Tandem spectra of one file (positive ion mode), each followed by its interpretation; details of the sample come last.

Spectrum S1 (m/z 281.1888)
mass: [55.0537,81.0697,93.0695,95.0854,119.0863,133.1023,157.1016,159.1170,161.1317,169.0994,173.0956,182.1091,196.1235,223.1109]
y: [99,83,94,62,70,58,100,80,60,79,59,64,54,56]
assignment: ["C4H7+","C6H9+","C7H9+","C7H11+","C9H11+",null,"C12H13+","C12H15+","C12H17+",null,"C12H13O+","C14H14+•",null,"C16H15O+"]
-> Ion formula probably C20H25O+. tR 13.0 min.

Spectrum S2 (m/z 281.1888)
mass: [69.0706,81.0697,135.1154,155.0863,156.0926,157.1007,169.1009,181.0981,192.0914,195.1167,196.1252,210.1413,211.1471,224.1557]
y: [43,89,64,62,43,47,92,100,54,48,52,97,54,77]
assignment: ["C5H9+","C6H9+",null,"C12H11+","C12H12+•","C12H13+","C13H13+",null,null,"C15H15+","C15H16+•","C16H18+•",null,"C17H20+•"]
-> Ion formula probably C20H25O+. tR 13.0 min.
Structure candidates for C20H28O3 [M+H-2H2O]+, most likely first: CC12CCC3C(C=CC4(O)CC(O)CCC34C)C1C1CC1C2=O, p=0.13; none of these, p=0.87

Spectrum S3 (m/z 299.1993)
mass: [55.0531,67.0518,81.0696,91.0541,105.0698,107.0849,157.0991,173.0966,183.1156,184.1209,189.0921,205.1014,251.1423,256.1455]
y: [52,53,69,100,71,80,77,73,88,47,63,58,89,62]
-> Ion formula C20H27O2+; adduct and structure open. tR 13.0 min.

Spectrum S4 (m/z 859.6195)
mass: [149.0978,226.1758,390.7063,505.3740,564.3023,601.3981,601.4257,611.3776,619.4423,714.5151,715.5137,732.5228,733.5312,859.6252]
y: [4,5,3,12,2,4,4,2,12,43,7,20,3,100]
assignment: [null,null,null,null,"C25H43N5NaO8+",null,"C27H58N6NaO7+","C29H51N6O8+",null,null,null,"C38H71N5NaO7+","C40H74N2NaO8+","C45H84N6NaO8+ (precursor)"]
-> Likely formula C45H84N6O8 ([M+Na]+, ion C45H84N6NaO8+). Class: Carboxylic acids and derivatives. tR 13.1 min.

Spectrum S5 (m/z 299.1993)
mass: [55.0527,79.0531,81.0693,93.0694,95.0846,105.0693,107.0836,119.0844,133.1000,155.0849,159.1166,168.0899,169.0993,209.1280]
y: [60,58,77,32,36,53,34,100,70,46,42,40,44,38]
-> Ion formula C20H27O2+; adduct and structure open. tR 13.1 min.

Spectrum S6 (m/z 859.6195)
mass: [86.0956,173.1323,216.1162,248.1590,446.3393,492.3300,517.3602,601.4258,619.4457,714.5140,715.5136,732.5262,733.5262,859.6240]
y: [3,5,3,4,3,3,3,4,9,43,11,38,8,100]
assignment: ["C5H12N+","C13H17+",null,null,null,null,null,null,"C34H59N4O6+","C38H69N5NaO6+",null,null,null,"C45H84N6NaO8+ (precursor)"]
-> Likely formula C45H84N6O8 ([M+Na]+, ion C45H84N6NaO8+). tR 13.1 min.

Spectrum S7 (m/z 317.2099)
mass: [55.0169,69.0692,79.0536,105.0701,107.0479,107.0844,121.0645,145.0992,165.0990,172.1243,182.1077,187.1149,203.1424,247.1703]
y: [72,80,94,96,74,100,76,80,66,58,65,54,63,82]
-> Ion formula C20H29O3+; adduct and structure open. tR 13.1 min.

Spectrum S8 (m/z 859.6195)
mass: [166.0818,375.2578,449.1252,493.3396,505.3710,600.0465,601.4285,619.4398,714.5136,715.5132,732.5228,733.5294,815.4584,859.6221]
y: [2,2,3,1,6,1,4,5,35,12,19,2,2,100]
assignment: ["C4H12N3O4+","C15H36N4NaO5+",null,null,null,null,null,null,"C38H69N5NaO6+",null,"C38H71N5NaO7+",null,null,"C45H84N6NaO8+ (precursor)"]
-> Likely formula C45H84N6O8 ([M+Na]+, ion C45H84N6NaO8+). tR 13.1 min.

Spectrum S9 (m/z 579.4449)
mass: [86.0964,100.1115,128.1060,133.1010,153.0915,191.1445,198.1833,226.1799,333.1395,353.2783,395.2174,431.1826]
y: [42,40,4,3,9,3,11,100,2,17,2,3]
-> Fragments with one fitting formula: 153.0915 C9H13O2+, 100.1115 C6H14N+, 86.0964 C5H12N+. tR 13.1 min.

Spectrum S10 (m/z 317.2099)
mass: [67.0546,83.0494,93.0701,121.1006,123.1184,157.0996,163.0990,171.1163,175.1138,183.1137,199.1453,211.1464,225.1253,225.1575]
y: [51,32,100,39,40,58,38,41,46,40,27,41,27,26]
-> Likely formula C20H28O3 ([M+H]+, ion C20H29O3+). tR 13.1 min.

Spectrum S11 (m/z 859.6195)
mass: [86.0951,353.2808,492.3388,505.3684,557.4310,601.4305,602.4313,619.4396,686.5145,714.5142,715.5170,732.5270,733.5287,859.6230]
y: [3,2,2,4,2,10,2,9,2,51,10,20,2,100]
assignment: [null,null,null,"C21H50N6NaO6+",null,null,null,null,null,"C38H69N5NaO6+",null,null,null,"C45H84N6NaO8+ (precursor)"]
-> Likely formula C45H84N6O8 ([M+Na]+, ion C45H84N6NaO8+). tR 13.1 min.

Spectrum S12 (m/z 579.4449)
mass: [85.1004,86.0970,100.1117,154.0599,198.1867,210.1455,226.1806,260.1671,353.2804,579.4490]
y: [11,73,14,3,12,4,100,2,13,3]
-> Fragments with one fitting formula: 100.1117 C6H14N+, 86.0970 C5H12N+. tR 13.1 min.

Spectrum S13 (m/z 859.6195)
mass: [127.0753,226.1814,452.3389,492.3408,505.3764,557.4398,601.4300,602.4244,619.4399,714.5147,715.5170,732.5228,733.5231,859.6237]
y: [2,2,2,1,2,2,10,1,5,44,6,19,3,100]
assignment: [null,null,null,null,null,null,null,null,null,"C38H69N5NaO6+",null,"C38H71N5NaO7+",null,"C45H84N6NaO8+ (precursor)"]
-> Likely formula C45H84N6O8 ([M+Na]+, ion C45H84N6NaO8+). tR 13.1 min.

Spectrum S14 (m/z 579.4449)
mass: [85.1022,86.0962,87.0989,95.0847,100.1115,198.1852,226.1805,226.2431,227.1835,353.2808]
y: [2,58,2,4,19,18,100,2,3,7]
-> Fragments with one fitting formula: 100.1115 C6H14N+, 86.0962 C5H12N+. tR 13.1 min.

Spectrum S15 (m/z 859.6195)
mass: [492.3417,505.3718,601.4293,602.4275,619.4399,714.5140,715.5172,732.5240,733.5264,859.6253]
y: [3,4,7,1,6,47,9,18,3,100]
assignment: [null,null,null,null,null,"C38H69N5NaO6+",null,null,null,"C45H84N6NaO8+ (precursor)"]
-> Likely formula C45H84N6O8 ([M+Na]+, ion C45H84N6NaO8+). Class: Carboxylic acids and derivatives. tR 13.1 min.

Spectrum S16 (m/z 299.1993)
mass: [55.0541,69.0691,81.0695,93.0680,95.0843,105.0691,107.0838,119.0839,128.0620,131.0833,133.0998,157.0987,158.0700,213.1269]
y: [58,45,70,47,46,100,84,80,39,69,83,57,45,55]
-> Ion formula C20H27O2+; adduct and structure open. Much of the strong signal is not assigned to this ion. tR 13.1 min.

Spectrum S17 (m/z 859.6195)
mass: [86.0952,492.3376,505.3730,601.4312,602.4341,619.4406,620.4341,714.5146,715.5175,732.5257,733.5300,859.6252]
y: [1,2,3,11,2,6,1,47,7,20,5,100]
assignment: [null,null,null,null,null,null,null,"C38H69N5NaO6+",null,null,null,"C45H84N6NaO8+ (precursor)"]
-> Likely formula C45H84N6O8 ([M+Na]+, ion C45H84N6NaO8+). tR 13.1 min.

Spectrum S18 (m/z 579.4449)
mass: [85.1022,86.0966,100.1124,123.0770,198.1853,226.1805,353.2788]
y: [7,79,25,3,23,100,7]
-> Fragments with one fitting formula: 100.1124 C6H14N+, 86.0966 C5H12N+. tR 13.1 min.

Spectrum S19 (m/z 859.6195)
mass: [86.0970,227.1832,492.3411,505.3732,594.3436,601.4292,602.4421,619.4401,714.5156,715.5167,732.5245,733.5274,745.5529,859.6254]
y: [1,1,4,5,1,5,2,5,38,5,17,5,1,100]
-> Likely formula C45H84N6O8 ([M+Na]+, ion C45H84N6NaO8+). tR 13.2 min.

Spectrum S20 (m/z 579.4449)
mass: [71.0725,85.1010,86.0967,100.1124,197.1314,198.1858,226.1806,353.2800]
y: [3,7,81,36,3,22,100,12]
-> Fragments with one fitting formula: 100.1124 C6H14N+, 86.0967 C5H12N+, 85.1010 C6H13+. Tentative formulas, best first: C32H59N4O5+ (85% of fragment height). tR 13.2 min.

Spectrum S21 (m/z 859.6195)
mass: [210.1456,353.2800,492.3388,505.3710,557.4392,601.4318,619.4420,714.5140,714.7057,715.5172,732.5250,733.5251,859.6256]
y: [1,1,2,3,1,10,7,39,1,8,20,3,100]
assignment: [null,null,null,null,null,null,null,"C38H69N5NaO6+",null,null,null,null,"C45H84N6NaO8+ (precursor)"]
-> Likely formula C45H84N6O8 ([M+Na]+, ion C45H84N6NaO8+). tR 13.2 min.

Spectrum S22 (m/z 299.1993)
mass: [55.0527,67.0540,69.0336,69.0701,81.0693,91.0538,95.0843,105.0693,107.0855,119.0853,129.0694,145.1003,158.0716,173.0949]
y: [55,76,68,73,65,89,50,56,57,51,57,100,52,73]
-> Fragments with one fitting formula: 129.0694 C10H9+, 119.0853 C9H11+, 107.0855 C8H11+, 105.0693 C8H9+, 91.0538 C7H7+, 81.0693 C6H9+, 69.0701 C5H9+, 69.0336 C4H5O+, 67.0540 C5H7+. tR 13.2 min.

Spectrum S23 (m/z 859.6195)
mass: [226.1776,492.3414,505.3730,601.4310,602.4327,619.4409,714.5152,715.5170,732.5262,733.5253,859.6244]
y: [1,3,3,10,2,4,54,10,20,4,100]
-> Likely formula C45H84N6O8 ([M+Na]+, ion C45H84N6NaO8+). tR 13.2 min.

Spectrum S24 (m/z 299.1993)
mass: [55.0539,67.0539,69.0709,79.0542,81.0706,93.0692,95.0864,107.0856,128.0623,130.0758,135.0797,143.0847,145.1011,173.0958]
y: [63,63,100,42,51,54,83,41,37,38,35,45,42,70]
assignment: ["C4H7+","C5H7+",null,"C6H7+","C6H9+","C7H9+","C7H11+","C8H11+","C10H8+•",null,"C9H11O+","C11H11+","C11H13+","C12H13O+"]
-> Ion formula C20H27O2+; adduct and structure open. tR 13.2 min.

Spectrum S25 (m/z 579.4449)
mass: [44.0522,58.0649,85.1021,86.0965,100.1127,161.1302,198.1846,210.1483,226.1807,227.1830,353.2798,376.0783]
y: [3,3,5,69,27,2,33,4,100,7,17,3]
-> Fragments with one fitting formula: 100.1127 C6H14N+, 86.0965 C5H12N+. tR 13.2 min.

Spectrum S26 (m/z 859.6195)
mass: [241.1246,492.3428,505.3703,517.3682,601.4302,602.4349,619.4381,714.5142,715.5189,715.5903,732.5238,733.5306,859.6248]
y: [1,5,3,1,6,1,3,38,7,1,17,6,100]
assignment: [null,null,null,null,null,null,null,"C38H69N5NaO6+",null,null,"C38H71N5NaO7+","C40H74N2NaO8+","C45H84N6NaO8+ (precursor)"]
-> Likely formula C45H84N6O8 ([M+Na]+, ion C45H84N6NaO8+). tR 13.2 min.

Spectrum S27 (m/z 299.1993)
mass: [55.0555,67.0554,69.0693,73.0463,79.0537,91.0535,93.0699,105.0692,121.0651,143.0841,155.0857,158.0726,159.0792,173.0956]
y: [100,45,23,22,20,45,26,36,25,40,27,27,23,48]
assignment: [null,null,"C5H9+",null,"C6H7+","C7H7+","C7H9+","C8H9+","C8H9O+",null,"C12H11+","C11H10O+•",null,"C12H13O+"]
-> Ion formula C20H27O2+; adduct and structure open. tR 13.2 min.

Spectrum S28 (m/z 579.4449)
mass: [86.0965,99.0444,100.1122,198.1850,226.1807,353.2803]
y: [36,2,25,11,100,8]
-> Fragments with one fitting formula: 100.1122 C6H14N+, 86.0965 C5H12N+. Tentative formulas, best first: C30H64N2O6P+ (87% of fragment height). tR 13.2 min.

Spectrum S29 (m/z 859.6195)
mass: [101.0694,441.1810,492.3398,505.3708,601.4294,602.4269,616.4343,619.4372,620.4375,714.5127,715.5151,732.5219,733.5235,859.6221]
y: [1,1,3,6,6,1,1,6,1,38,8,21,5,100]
assignment: [null,null,null,null,null,null,null,null,null,"C38H69N5NaO6+",null,"C38H71N5NaO7+",null,"C45H84N6NaO8+ (precursor)"]
-> Likely formula C45H84N6O8 ([M+Na]+, ion C45H84N6NaO8+). Class: Carboxylic acids and derivatives. tR 13.2 min.

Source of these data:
Organism: Sandwithia guyanensis
Mass spectrometer: 6520 Quadrupole Time-of-Flight LC/MS
Preparation in this study: Bark extract fractionated chromatographically; fractions analysed by LC-MS/MS in positive mode on an Agilent 6520 QTOF.
Material: bark
Fraction: F14
Data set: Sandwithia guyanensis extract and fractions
